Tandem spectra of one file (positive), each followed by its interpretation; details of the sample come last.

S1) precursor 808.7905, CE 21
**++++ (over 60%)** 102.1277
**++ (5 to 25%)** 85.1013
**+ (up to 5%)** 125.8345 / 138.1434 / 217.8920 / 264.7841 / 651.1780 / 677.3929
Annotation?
Unknown. RT 13.2 min.

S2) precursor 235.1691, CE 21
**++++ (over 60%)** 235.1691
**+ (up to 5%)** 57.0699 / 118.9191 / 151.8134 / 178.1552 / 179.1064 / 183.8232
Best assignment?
Ion formula probably C15H23O2+. RT 12.0 min.

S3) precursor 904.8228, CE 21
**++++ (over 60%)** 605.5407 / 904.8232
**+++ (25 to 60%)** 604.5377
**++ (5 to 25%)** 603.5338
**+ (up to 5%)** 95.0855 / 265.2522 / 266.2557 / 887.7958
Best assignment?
Composition C57H108NO6+; not identified further. What was isolated is the M+2 isotope of that ion. RT 12.3 min.

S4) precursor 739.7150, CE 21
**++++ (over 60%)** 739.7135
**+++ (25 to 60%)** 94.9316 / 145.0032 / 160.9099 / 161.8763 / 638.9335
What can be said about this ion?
Ion formula probably C50H92NO2+. What was isolated is the M+1 isotope of that ion. RT 12.7 min.

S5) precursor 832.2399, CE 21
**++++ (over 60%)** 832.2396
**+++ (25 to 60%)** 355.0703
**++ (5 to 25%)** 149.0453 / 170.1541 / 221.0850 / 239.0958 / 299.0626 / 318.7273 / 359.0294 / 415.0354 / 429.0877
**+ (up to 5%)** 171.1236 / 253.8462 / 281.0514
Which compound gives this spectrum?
No confident match or formula. The spectrum may be mixed. RT 13.2 min.

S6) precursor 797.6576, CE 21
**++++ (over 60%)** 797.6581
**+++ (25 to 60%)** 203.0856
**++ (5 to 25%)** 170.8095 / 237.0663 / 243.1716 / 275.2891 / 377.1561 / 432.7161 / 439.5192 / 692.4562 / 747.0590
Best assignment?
Ion formula probably C53H90KO2+. This ion alone may not settle the call. RT 13.5 min.

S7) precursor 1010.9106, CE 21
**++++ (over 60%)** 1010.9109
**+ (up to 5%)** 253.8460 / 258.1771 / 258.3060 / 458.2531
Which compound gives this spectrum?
Ion formula probably C65H120NO6+. RT 12.4 min.

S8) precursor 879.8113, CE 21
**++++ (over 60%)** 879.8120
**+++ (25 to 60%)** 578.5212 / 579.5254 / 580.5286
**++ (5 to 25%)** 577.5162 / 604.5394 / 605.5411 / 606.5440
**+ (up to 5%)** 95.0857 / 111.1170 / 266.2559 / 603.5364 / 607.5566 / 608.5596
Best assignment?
Ion formula probably C54H107N2O6+. This ion alone may not settle the call. RT 12.3 min.

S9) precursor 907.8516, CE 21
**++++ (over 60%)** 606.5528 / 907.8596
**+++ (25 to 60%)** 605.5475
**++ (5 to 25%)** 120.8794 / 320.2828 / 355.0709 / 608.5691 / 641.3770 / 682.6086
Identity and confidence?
Composition C57H112NO6+; not identified further. What was isolated is the M+1 isotope of that ion. RT 13.1 min.

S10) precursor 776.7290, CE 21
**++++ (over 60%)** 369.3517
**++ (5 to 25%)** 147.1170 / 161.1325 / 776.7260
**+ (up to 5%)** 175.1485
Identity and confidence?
Tentatively the lipid CE 26:3 (C53H90O2, [M+NH4]+). Confidence 0.70. RT 13.4 min.
Peaks: 776.7260 = precursor; 369.3517 = C27H45+; 161.1325 = C12H17+; 147.1170 = C11H15+

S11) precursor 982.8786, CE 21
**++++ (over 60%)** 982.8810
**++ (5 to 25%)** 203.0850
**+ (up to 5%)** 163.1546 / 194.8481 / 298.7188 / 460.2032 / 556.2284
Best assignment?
Ion formula probably C63H116NO6+. A better scan would help confirm this. Confidence 0.82. RT 12.0 min.
Peaks: 982.8810 = precursor; 203.0850 = C16H11+

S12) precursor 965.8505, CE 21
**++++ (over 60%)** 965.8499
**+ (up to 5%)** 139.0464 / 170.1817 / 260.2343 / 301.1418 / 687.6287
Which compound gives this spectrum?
Ion formula probably C61H114NaO6+. RT 13.5 min.
Peaks: 965.8499 = precursor; 687.6287 = C45H83O4+; 301.1418 = C16H22NaO4+

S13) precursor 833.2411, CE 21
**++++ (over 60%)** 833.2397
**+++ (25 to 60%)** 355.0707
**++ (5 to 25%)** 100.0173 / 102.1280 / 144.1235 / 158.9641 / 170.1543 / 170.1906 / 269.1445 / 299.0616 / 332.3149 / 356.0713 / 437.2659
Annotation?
Reads as siloxane background ion. A better scan would help confirm this. Confidence 0.93. RT 13.2 min.

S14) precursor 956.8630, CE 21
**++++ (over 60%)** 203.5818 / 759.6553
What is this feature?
Ion formula probably C61H114NO6+. A better scan would help confirm this. RT 12.1 min.

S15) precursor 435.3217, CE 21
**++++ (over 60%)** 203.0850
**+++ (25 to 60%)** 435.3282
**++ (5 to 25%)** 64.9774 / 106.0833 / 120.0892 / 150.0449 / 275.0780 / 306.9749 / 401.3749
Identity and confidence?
Formula candidates: C25H43N2O4+ 0.40. RT 13.0 min.

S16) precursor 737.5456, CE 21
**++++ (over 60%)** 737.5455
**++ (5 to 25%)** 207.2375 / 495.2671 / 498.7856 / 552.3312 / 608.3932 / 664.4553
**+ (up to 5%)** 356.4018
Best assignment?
Ion formula probably C51H71NNaO+. What was isolated is the M+1 isotope of that ion. The spectrum may be mixed. RT 12.5 min.

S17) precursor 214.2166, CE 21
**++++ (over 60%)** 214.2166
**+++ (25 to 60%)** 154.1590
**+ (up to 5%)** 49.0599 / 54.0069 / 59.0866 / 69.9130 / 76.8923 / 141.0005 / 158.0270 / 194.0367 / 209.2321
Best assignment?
Ion formula probably C13H28NO+. A better scan would help confirm this. Confidence 0.87. RT 13.9 min.
Peaks: 214.2166 = precursor; 154.1590 = C10H20N+ (loss of C3H8O)

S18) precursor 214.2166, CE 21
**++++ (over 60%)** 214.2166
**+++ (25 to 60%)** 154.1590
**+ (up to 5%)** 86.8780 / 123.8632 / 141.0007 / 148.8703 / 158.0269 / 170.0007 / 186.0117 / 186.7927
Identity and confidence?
Ion formula probably C13H28NO+. This spectrum alone may not be enough to confirm it. Confidence 0.84. RT 12.9 min.
Peaks: 214.2166 = precursor; 154.1590 = C10H20N+ (loss of C3H8O)

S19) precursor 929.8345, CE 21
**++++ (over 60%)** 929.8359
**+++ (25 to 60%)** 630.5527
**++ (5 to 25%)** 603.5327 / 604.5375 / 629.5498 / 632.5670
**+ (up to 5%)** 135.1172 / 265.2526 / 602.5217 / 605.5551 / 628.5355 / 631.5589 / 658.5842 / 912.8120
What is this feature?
Composition C59H110NO6+; not identified further. What was isolated is the M+1 isotope of that ion. RT 12.5 min.

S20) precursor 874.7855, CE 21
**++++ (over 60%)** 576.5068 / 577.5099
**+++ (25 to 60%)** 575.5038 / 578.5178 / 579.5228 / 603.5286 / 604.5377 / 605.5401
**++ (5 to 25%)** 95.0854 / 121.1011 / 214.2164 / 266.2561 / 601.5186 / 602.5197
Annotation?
Composition C55H104NO6+; not identified further. RT 12.0 min.

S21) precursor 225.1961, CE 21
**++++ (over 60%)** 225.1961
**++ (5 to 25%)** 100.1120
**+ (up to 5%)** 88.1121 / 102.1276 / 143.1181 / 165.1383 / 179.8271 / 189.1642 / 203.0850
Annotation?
[M+H]+ of C13H24N2O, probably Dicyclohexylurea, O=C(NC1CCCCC1)NC1CCCCC1. Confidence 0.90. RT 12.7 min.
Peaks: 225.1961 = precursor; 165.1383 = C10H17N2+ (loss of C3H8O); 143.1181 = C7H15N2O+ from *NC(=O)NC1CCCCC1; 102.1276 = C6H16N+; 100.1120 = C6H14N+ from *NC1CCCCC1; 88.1121 = C5H14N+
Chance of each structure for C13H24N2O [M+H]+: Dicyclohexylurea, O=C(NC1CCCCC1)NC1CCCCC1, p=90%; none of these, p=10%

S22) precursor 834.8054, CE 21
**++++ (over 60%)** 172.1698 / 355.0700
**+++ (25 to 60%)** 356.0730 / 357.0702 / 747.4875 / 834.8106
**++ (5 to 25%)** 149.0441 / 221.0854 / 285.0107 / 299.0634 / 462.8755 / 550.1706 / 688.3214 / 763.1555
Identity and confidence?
No confident match or formula. RT 13.7 min.

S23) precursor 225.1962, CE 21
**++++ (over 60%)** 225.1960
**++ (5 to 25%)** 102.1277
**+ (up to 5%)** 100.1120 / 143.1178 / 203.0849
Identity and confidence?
Ion formula probably C13H25N2O+. Confidence 0.72. RT 13.6 min.
Peaks: 225.1960 = precursor; 143.1178 = C7H15N2O+ (loss of C6H10); 102.1277 = C6H16N+; 100.1120 = C6H14N+
Chance of each structure for C13H24N2O [M+H]+: Dicyclohexylurea, O=C(NC1CCCCC1)NC1CCCCC1, p=21%; none of these, p=79%

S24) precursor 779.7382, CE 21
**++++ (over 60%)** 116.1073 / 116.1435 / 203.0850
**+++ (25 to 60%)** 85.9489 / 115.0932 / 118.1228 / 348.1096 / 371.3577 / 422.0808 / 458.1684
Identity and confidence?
Ion formula probably C52H95N2O2+. This ion alone may not settle the call. Confidence 0.64. RT 13.5 min.
Peaks: 203.0850 = C16H11+; 118.1228 = C6H16NO+; 116.1435 = C7H18N+; 116.1073 = C6H14NO+

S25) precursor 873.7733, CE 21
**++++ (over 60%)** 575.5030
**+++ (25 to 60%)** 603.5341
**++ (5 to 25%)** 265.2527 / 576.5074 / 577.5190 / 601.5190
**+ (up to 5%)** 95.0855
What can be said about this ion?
Ion formula probably C55H102NO6+. RT 11.9 min.

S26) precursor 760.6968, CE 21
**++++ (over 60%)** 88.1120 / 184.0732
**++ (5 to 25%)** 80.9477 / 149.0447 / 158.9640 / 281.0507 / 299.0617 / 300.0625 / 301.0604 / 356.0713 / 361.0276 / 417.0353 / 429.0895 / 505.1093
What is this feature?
Not annotated. RT 11.9 min.

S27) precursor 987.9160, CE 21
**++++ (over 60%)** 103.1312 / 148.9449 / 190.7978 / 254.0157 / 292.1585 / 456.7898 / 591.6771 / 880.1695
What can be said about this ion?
Ion formula probably C63H120NO6+. What was isolated is the M+1 isotope of that ion. RT 12.7 min.

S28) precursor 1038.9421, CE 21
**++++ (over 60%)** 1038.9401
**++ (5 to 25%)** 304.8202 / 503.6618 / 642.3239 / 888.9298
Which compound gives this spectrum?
Ion formula probably C67H124NO6+. RT 12.7 min.

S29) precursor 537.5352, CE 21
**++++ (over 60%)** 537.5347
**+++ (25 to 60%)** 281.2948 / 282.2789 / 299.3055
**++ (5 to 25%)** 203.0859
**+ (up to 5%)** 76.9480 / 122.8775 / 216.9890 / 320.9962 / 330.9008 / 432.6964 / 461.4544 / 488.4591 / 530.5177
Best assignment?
Tentatively N-[2-(hexadecanoylamino)ethyl]hexadecanamide, CCCCCCCCCCCCCCCC(=O)NCCNC(=O)CCCCCCCCCCCCCCC or a related isomer (C34H68N2O2, [M+H]+). Likely class: Fatty Acyls. Confidence 0.51. RT 13.0 min.
Peaks: 537.5347 = precursor; 299.3055 = C18H39N2O+; 282.2789 = C18H36NO+; 281.2948 = C18H37N2+
Chance of each structure for C34H68N2O2 [M+H]+: N-[2-(hexadecanoylamino)ethyl]hexadecanamide, CCCCCCCCCCCCCCCC(=O)NCCNC(=O)CCCCCCCCCCCCCCC, p=39%; none of these, p=61%

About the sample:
Organism: Homo sapiens; human cytomegalovirus
MS platform: Thermo Orbitrap Exploris 240
Sample metadata: strain: primary human foreskin fibroblasts (HFF); method: positive mode, reversed phase C18; treatment: HCMV infection with vehicle (water); time: 72 hours post infection; material: cultured primary fibroblast cells; dna synthesis inhibtor: H20 Time
Dataset: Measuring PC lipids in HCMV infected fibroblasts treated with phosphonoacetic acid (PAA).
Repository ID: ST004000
